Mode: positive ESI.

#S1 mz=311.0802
(92.0490, 17) C6H6N+ from *c1ccc(N)cc1
(108.0440, 30) C6H6NO+
(141.0531, 4)
(154.0609, 9) C6H8N3O2+ from *Nc1cc(OC)nc(OC)n1
(155.0685, 7)
(156.0109, 35) C6H6NO2S+ from *S(=O)(=O)c1ccc(N)cc1
(156.0762, 100) C6H10N3O2+ from *Nc1cc(OC)nc(OC)n1
(157.0785, 6)
(173.0584, 7)
(218.0217, 8) C6H8N3O4S+ from *S(=O)(=O)Nc1cc(OC)nc(OC)n1
(230.0796, 5)
(245.1029, 14) C12H13N4O2+
(311.0806, 19) precursor
What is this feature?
[M+H]+ of C12H14N4O4S, probably Sulfadimethoxine, COc1cc(NS(=O)(=O)c2ccc(N)cc2)nc(OC)n1. Retention 4.5 min.
Ranked candidates for C12H14N4O4S [M+H]+: 0.79 Sulfadimethoxine, COc1cc(NS(=O)(=O)c2ccc(N)cc2)nc(OC)n1; 0.09 sulphamoprine, COc1cc(OC)nc(NS(=O)(=O)c2ccc(N)cc2)n1; 0.05 Sulfadoxine, COc1ncnc(NS(=O)(=O)c2ccc(N)cc2)c1OC; 0.07 not listed

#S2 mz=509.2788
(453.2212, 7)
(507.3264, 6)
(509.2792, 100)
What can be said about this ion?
Ion formula C29H43NaO4P+; adduct and structure open. This ion alone may not settle the call. Retention 8.1 min.

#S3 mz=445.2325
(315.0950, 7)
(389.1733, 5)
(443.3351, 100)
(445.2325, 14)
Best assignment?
Ion formula C20H39NaO7P+; adduct and structure open. This ion alone may not settle the call. Some main peaks are unassigned, so the spectrum may be mixed. Retention 8.1 min.

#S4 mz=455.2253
(171.1023, 11) C9H15O3+
(211.0932, 24) C9H16NaO4+
(245.1350, 9) C10H22NaO5+
(267.1187, 22) C12H20NaO5+
(453.2136, 5)
(455.2241, 100) precursor
What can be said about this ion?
Best ion formula, uncertain: C21H36NaO9+. Retention 5.4 min.

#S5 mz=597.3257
(125.0938, 4) C6H14NaO+
(183.0984, 4) C8H16NaO3+
(211.0955, 6)
(227.1270, 12)
(387.2461, 4)
(388.2346, 3)
(402.8580, 3)
(409.2202, 25)
(410.2181, 4)
(437.2155, 12) C21H34NaO8+
(438.2233, 4) C21H35NaO8+•
(594.3233, 3)
(594.3658, 3)
(595.3478, 21)
(597.3236, 100) precursor
Best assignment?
Best ion formula, uncertain: C29H50NaO11+. Retention 6.3 min.

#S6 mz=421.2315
(146.9805, 43)
(203.0418, 9)
(221.0546, 26) C6H15NaO5P+
(319.1999, 3) C14H33NaO4P+
(321.1436, 62) C12H27NaO6P+
(322.1493, 6)
(333.1709, 5)
(351.1839, 8)
(355.2287, 5)
(369.2020, 3) C16H34O7P+
(419.1810, 21)
(421.2333, 100) precursor
Best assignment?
[M+Na]+ of C18H39O7P; probably Tri(butoxyethyl)phosphate, CCCCOCCOP(=O)(OCCOCCCC)OCCOCCCC or a near isomer. This scan alone may not settle the call. Retention 7.4 min.
Ranked candidates for C18H39O7P [M+Na]+: 0.45 Tri(butoxyethyl)phosphate, CCCCOCCOP(=O)(OCCOCCCC)OCCOCCCC; 0.55 not listed

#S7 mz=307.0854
(93.0326, 17) C6H5O+
(95.0594, 9) C5H7N2+
(96.0675, 10)
(108.0438, 16) C6H6NO+
(120.0434, 47)
(121.0483, 5)
(122.0706, 8) C6H8N3+ from *Nc1nc(C)cc(C)n1
(123.0781, 58) C6H9N3+•
(124.0860, 100) C6H10N3+ from *Nc1nc(C)cc(C)n1
(125.0897, 6)
(136.0389, 37) C7H6NO2+
(138.0527, 6)
(148.0496, 48) C7H6N3O+
(149.0522, 5)
(184.0058, 64) C7H6NO3S+ from *S(=O)(=O)c1ccc(NC=O)cc1
(185.0056, 5)
(186.0327, 42) C6H8N3O2S+ from *S(=O)(=O)Nc1nc(C)cc(C)n1
(204.0435, 57) C6H10N3O3S+
(205.0453, 7)
(213.1136, 16) C12H13N4+
(214.1142, 5)
(241.1079, 76) C13H13N4O+
(242.1123, 12)
(307.0851, 87) precursor
Best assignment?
[M+H]+ of C13H14N4O3S, probably Cc1cc(C)nc(NS(=O)(=O)c2ccc(NC=O)cc2)n1. Retention 3.3 min.
Ranked candidates for C13H14N4O3S [M+H]+: 0.72 Cc1cc(C)nc(NS(=O)(=O)c2ccc(NC=O)cc2)n1; 0.28 not listed

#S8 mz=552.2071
(151.0385, 13) C8H7O3+
(303.0865, 100) C16H15O6+
(304.0902, 16)
Best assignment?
Best ion formula, uncertain: C26H34NO12+. Retention 3.1 min.

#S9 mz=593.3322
(343.1653, 80) C19H23N2O4+
(344.1725, 100) C19H24N2O4+•
(345.1762, 28)
(346.1823, 5)
(467.2390, 4)
(468.2480, 30) C26H34N3O5+
(469.2541, 17) C26H35N3O5+•
(470.2622, 8) C26H36N3O5+
(591.3179, 22)
(591.6516, 12)
(593.3308, 43) precursor
What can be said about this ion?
C33H45N4O6+; most likely C33H44N4O6 as [M+H]+. No structure assigned. Retention 4.7 min.
Ranked candidates for C33H44N4O6 [M+H]+: 0.12 CCC1=C(C)C(=O)NC1CC1=NC(=Cc2[nH]c(CC3NC(=O)C(CC)C3C)c(C)c2CCC(=O)O)C(CCC(=O)O)=C1C (in silico); 0.04 CCC=C(C)C(Cc1[nH]c(C=C2N=C(CC3NC(=O)C(C)=C3CC)C(C)=C2CCC(=O)O)c(CCC(=O)O)c1C)NC=O; 0.84 not listed

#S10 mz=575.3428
(83.0852, 9) C6H11+
(97.1005, 11) C7H13+
(107.0827, 5)
(125.0959, 52) C8H13O+
(126.1005, 5)
(143.1056, 6) C8H15O2+
(153.0919, 17) C9H13O2+
(171.1005, 71) C9H15O3+
(172.1018, 10)
(189.1111, 62) C9H17O4+
(217.1487, 5)
(227.1267, 100) C12H19O4+
(228.1317, 11)
(245.1383, 23) C12H21O5+
(295.1896, 11) C17H27O4+
(369.2285, 31) C20H33O6+
(387.2346, 47)
(388.2443, 8)
(397.2277, 7)
(399.2325, 8)
(415.2341, 24) C21H35O8+
(519.2784, 6) C25H43O11+
(539.3238, 18) C29H47O9+
(540.3244, 11)
(557.3315, 15) C29H49O10+
(558.3247, 6)
(572.0430, 6)
(573.3013, 16)
Annotation?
Best ion formula, uncertain: C29H51O11+. Retention 6.3 min.

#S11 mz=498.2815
(88.0409, 6)
(95.0845, 6) C7H11+
(155.0115, 8) C3H8O5P+
(173.0180, 7)
(184.0724, 100) C5H15NO4P+
(185.0732, 4)
(313.2738, 77) C19H37O3+
(314.2757, 14)
(326.2674, 10) C19H36NO3+
(496.3061, 5)
Identity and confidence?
A weak lead: LPS 16:0, C22H44NO9P, [M+H]+. Retention 6.9 min.

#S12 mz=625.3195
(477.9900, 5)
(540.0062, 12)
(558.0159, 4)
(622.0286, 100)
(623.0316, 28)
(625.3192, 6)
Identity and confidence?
Best ion formula, uncertain: C30H50NaO12+. This scan alone may not settle the call. Some main peaks are unassigned, so the spectrum may be mixed. Retention 6.4 min.

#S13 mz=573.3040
(155.0093, 17) C3H8O5P+
(239.2339, 5)
(313.2730, 100) C19H37O3+
(314.2759, 22)
What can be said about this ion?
Likely the lipid LPI 16:0 (C25H49O12P, [M+H]+). Retention 6.8 min.

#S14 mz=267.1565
(119.0820, 1)
(151.0375, 1) C6H8NaO3+
(157.0680, 1)
(249.1449, 10) C13H22NaO3+
(250.1498, 1)
(265.1381, 1)
(267.1559, 100) precursor
What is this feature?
Tentatively Brassylic acid, O=C(O)CCCCCCCCCCCC(=O)O or a related isomer (C13H24O4, [M+Na]+). Retention 4.0 min.
Ranked candidates for C13H24O4 [M+Na]+: 0.40 Brassylic acid, O=C(O)CCCCCCCCCCCC(=O)O; 0.03 7-Megastigmene-3,5,6,9-tetraol, CC(O)C=CC1(O)C(C)(C)CC(O)CC1(C)O; 0.57 not listed

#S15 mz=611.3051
(197.0786, 8) C8H14NaO4+
(211.0933, 6) C9H16NaO4+
(227.1324, 6)
(423.1991, 24)
(424.2043, 10)
(437.2114, 14) C21H34NaO8+
(438.2169, 8)
(609.3235, 10)
(611.3039, 100) precursor
Which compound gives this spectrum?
Best ion formula, uncertain: C29H48NaO12+. Retention 6.2 min.

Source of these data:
Species: Homo sapiens
Acquired on: maXis
Study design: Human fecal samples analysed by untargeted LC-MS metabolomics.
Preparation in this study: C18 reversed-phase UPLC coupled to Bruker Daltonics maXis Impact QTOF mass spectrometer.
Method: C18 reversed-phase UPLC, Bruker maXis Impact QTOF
Material: feces
Title: ONR - Human- QTOF
Tags: human, fecal
Accession: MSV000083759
